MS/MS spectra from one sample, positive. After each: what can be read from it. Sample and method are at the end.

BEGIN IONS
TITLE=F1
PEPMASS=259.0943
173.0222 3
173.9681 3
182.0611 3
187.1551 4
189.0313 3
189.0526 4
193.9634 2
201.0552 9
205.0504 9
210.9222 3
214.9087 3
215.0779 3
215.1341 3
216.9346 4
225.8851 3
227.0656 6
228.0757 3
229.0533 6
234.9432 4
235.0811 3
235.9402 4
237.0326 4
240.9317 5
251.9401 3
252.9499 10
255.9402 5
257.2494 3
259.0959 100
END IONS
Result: Ion formula C15H15O4+; adduct and structure open. A better scan would help confirm this. RT 545 s.

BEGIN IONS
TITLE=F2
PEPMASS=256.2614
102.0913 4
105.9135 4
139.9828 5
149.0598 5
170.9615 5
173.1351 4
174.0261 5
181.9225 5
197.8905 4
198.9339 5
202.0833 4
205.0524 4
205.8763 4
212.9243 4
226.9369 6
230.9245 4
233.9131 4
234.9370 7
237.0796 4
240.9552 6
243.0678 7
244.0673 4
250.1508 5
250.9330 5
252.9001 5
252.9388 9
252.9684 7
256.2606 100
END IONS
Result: Tentative composition C16H34NO+. A better scan would help confirm this. RT 550 s.

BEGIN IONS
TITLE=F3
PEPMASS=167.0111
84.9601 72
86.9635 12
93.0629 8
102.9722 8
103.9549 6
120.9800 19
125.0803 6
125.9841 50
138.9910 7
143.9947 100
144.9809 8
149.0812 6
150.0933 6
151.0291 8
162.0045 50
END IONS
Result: Reads as inorganic or metal-containing ion. (p = 0.80). RT 551 s.

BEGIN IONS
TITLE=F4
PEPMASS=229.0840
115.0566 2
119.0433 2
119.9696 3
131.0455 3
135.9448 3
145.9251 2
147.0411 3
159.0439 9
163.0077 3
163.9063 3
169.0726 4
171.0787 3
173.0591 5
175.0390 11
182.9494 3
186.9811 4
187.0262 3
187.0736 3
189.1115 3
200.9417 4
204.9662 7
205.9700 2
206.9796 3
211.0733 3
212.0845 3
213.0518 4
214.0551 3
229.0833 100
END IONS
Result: Losses from the precursor: H2O to 211.0733, C2H2O to 187.0736. No confident formula. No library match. RT 557 s.

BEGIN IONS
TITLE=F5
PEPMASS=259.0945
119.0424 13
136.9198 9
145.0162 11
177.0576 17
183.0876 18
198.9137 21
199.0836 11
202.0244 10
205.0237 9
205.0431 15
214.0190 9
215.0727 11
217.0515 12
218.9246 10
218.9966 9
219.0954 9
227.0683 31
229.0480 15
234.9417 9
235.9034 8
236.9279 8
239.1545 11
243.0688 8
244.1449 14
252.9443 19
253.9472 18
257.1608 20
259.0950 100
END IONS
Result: Ion formula C15H15O4+; adduct and structure open. A better scan would help confirm this. Some main peaks are unassigned, so the spectrum may be mixed. RT 579 s.

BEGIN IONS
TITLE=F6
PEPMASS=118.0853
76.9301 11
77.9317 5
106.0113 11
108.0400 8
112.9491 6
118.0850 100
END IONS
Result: Tentative composition C5H12NO2+. A better scan would help confirm this. RT 601 s.

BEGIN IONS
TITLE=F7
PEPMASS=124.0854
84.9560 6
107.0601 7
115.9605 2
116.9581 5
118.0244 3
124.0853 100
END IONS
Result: Reads as inorganic or metal-containing ion. A better scan would help confirm this. (p = 0.61). RT 606 s.

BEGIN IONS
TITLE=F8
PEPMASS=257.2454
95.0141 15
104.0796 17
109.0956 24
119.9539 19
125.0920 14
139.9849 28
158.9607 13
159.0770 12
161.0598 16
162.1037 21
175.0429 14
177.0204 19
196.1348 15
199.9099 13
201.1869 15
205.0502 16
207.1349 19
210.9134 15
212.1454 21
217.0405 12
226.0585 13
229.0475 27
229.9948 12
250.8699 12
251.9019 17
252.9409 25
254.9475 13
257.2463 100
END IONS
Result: Tentative composition C16H33O2+. A better scan would help confirm this. Some main peaks are unassigned, so the spectrum may be mixed. RT 607 s.

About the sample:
Sample origin: Citrus sinensis
MS platform: maXis 4G
Study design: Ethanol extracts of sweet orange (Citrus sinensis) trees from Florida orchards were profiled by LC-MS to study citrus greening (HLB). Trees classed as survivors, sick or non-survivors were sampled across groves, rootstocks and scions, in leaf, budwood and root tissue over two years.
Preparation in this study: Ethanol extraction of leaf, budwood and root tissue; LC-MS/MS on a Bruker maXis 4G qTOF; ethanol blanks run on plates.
Material: Budwood
Disease rating: 3
Extract: ethanol
Strain: Valencia scion
Genotype: rootstock Swingle
Setting: orchard grove
Study: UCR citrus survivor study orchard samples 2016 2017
